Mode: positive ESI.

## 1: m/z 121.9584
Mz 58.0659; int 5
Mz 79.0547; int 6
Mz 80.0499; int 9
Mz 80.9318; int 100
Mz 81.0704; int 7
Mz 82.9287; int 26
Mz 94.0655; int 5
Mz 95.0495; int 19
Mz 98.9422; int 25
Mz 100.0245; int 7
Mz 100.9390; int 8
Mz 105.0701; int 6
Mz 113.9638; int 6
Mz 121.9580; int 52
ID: No confident formula. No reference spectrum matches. RT = 84 s

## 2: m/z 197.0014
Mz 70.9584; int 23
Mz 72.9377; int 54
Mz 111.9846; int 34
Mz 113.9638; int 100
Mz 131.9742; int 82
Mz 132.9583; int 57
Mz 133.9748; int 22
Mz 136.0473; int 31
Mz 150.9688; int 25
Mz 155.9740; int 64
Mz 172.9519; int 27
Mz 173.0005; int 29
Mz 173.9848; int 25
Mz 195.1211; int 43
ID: Reads as inorganic or metal-containing ion. Confidence 0.80. RT = 85 s

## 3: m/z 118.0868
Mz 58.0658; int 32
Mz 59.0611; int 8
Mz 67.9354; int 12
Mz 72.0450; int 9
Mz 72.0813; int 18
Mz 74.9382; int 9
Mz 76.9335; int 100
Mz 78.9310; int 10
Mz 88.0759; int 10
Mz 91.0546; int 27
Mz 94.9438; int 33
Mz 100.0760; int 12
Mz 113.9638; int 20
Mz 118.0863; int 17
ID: Mass differences fit H2O to 100.0760, CH2O to 88.0759, CH2O2 to 72.0813, C2H4O2 to 58.0658. Best ion formula, uncertain: C5H12NO2+. Much of the strong signal is not assigned to this ion. RT = 88 s

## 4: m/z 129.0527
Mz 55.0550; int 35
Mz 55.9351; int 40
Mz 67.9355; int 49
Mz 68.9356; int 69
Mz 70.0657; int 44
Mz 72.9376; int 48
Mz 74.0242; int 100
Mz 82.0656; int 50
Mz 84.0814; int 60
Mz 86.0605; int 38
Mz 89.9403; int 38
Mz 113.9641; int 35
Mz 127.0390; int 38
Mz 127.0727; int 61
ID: Fragments with one fitting formula: 74.0242 C2H4NO2+. No confident formula. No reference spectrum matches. RT = 88 s

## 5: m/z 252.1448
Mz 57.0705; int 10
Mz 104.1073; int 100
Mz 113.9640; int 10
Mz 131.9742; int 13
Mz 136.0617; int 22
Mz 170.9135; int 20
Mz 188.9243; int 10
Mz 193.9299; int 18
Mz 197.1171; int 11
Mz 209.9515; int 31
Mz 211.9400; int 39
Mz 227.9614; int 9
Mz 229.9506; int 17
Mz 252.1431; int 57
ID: Fragments with one fitting formula: 104.1073 C5H14NO+, 57.0705 C4H9+. Commonly read as 104.1073 (choline), though other structures fit. No confident formula. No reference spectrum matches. RT = 90 s

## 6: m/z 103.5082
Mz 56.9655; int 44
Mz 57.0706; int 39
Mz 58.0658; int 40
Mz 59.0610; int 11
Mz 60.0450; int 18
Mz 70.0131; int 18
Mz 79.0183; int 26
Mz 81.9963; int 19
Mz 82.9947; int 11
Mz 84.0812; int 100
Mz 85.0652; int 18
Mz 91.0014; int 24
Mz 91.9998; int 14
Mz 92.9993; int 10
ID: No confident formula. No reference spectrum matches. RT = 91 s

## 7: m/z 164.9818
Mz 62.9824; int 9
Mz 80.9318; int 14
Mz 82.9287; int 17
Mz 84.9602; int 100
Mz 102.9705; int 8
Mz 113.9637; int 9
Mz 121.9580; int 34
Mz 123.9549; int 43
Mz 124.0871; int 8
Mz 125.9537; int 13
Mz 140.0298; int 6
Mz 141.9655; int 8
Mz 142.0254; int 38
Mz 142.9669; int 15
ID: Reads as inorganic or metal-containing ion. Confidence 0.65. RT = 92 s

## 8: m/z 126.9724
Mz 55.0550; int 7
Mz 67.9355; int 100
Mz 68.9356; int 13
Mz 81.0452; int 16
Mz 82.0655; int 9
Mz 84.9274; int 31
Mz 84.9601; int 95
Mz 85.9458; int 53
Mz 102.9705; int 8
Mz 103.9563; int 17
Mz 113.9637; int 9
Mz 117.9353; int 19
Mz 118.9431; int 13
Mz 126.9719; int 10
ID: Likely chromium adduct ion: CrC2H5NO2+. Confidence 0.69. RT = 92 s

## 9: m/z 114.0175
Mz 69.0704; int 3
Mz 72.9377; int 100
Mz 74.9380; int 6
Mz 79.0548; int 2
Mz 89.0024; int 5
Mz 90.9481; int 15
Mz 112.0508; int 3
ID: Reads as inorganic or metal-containing ion. Confidence 0.80. RT = 93 s

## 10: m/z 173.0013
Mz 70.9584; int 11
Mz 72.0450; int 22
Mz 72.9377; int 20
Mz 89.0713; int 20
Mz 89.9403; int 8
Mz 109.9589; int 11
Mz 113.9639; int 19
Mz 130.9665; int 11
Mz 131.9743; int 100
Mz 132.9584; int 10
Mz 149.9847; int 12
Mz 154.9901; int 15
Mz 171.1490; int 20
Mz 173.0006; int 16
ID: Reads as inorganic or metal-containing ion. Confidence 0.80. RT = 95 s

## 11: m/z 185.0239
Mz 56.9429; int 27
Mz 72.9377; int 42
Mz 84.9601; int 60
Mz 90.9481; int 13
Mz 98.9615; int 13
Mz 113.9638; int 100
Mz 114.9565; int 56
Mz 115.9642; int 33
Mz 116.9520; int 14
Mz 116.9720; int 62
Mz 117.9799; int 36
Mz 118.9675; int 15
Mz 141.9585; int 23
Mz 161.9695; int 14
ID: Reads as inorganic or metal-containing ion. Confidence 0.80. RT = 95 s

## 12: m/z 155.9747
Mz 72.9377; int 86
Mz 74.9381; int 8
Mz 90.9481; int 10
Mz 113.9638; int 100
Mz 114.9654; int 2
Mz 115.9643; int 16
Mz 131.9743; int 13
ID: Reads as inorganic or metal-containing ion. Confidence 0.80. RT = 96 s

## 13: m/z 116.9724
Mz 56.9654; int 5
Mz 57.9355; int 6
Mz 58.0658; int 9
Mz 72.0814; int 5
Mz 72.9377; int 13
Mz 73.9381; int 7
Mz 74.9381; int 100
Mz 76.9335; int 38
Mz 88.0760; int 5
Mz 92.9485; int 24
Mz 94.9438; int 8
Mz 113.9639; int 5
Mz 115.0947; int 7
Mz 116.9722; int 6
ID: Reads as inorganic or metal-containing ion. Confidence 0.80. RT = 96 s

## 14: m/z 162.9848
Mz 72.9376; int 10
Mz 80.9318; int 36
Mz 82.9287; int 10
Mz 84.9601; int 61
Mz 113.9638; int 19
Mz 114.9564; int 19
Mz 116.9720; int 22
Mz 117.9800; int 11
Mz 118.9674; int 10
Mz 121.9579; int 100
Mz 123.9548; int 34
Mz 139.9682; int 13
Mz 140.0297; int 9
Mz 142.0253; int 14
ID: Reads as inorganic or metal-containing ion. Confidence 0.80. RT = 98 s

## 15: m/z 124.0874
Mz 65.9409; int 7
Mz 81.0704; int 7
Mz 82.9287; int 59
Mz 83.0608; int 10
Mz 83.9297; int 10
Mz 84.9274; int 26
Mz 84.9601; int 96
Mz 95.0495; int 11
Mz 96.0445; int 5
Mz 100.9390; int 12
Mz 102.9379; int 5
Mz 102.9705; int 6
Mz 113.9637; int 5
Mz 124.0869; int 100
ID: Fragments with one fitting formula: 95.0495 C6H7O+, 83.0608 C4H7N2+, 81.0704 C6H9+. No confident formula. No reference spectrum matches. RT = 98 s

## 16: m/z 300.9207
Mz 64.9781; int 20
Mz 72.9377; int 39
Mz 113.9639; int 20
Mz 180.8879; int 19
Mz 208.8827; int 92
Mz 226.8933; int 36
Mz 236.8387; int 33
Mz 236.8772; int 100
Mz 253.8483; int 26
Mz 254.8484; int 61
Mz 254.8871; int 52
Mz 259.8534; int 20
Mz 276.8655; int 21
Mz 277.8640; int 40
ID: Reads as inorganic or metal-containing ion. Confidence 0.80. RT = 98 s

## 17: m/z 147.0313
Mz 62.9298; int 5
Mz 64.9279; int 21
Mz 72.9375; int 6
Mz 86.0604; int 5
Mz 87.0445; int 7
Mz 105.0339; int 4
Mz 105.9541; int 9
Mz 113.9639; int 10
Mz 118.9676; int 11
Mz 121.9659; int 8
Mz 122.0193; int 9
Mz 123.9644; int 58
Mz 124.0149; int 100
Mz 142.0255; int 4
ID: Reads as inorganic or metal-containing ion. Confidence 0.80. RT = 98 s

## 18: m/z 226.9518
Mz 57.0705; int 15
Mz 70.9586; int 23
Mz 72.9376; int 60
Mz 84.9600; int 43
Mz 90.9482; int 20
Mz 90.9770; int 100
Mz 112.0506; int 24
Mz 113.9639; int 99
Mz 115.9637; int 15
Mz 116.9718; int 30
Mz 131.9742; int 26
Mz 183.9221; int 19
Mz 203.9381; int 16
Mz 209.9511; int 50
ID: Reads as inorganic or metal-containing ion. Confidence 0.65. RT = 99 s

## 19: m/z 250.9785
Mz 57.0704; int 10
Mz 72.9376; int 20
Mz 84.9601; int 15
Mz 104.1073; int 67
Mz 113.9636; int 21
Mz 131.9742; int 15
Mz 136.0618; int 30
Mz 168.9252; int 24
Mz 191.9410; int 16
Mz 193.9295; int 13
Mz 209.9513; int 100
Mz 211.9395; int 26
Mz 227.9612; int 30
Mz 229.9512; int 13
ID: Reads as inorganic or metal-containing ion. Confidence 0.65. RT = 99 s

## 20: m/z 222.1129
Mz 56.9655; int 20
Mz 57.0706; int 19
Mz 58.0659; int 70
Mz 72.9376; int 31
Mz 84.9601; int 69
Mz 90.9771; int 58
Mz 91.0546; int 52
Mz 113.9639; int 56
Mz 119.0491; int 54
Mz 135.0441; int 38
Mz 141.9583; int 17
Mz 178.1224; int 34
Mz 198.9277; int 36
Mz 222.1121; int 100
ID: Mass differences fit CO2 to 178.1224. Peaks explained: 119.0491 C8H7O+, 91.0546 C7H7+, 58.0659 C3H8N+. C12H16NO3+; most likely C12H15NO3 as [M+H]+. No structure assigned. RT = 100 s

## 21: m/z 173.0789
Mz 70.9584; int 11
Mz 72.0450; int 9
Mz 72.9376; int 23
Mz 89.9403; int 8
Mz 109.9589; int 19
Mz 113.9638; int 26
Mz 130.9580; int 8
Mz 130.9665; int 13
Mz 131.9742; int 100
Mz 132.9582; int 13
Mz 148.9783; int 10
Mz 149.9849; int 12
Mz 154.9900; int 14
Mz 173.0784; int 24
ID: No confident formula. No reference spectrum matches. RT = 100 s

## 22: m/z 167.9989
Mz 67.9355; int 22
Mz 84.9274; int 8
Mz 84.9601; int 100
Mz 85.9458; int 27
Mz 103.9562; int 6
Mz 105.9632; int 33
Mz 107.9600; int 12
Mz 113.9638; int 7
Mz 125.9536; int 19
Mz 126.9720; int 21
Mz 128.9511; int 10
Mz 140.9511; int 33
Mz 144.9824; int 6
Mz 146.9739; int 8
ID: Reads as inorganic or metal-containing ion. Confidence 0.80. RT = 100 s

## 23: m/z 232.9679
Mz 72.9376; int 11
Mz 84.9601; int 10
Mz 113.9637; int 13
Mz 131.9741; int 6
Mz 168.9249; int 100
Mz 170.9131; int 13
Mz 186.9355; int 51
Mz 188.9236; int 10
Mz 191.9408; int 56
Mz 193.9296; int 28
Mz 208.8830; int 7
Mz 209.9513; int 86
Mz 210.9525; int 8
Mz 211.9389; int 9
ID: Reads as inorganic or metal-containing ion. Confidence 0.80. RT = 101 s

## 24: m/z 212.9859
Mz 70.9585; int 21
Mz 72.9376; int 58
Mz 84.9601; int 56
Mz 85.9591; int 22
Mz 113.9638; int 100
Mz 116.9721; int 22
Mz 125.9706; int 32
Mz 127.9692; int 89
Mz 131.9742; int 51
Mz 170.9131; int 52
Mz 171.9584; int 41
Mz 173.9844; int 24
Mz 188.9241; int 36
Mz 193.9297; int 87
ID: Reads as inorganic or metal-containing ion. Confidence 0.80. RT = 102 s

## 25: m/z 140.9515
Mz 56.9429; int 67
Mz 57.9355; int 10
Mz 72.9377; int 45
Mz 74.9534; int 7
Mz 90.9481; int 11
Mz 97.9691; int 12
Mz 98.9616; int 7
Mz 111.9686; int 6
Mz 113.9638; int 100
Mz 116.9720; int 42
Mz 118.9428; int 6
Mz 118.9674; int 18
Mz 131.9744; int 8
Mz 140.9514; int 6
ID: Reads as inorganic or metal-containing ion. Confidence 0.80. RT = 103 s

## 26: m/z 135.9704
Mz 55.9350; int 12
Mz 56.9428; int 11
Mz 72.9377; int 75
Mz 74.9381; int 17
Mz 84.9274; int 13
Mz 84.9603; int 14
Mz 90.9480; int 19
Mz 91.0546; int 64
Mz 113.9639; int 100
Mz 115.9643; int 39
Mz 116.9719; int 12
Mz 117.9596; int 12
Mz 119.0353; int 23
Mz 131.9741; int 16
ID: Reads as inorganic or metal-containing ion. Confidence 0.65. RT = 103 s

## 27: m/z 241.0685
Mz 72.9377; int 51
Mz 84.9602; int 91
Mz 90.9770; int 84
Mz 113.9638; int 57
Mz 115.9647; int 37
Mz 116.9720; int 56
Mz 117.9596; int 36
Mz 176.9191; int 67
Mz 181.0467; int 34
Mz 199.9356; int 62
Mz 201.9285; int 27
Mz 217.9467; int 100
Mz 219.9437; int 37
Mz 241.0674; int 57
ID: Mass differences fit C2H4O2 to 181.0467. No confident formula. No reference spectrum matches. RT = 103 s

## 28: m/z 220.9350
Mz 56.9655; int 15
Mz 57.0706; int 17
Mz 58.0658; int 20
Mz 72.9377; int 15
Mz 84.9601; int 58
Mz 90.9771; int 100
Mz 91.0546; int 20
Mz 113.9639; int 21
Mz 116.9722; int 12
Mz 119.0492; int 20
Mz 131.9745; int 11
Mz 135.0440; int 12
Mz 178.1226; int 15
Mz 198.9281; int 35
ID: Reads as inorganic or metal-containing ion. Confidence 0.65. RT = 103 s

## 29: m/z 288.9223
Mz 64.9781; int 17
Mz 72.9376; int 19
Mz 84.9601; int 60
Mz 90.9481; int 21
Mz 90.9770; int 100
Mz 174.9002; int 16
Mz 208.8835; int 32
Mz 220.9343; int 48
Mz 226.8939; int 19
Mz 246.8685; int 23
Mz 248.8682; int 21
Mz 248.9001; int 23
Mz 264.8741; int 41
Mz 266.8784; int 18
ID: Reads as inorganic or metal-containing ion. Confidence 0.65. RT = 104 s

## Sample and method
Mass spectrometer: Q Exactive Plus
Run type: standard
Method: C8 reverse phase, positive mode ddMS2, Q Exactive Plus
Dataset: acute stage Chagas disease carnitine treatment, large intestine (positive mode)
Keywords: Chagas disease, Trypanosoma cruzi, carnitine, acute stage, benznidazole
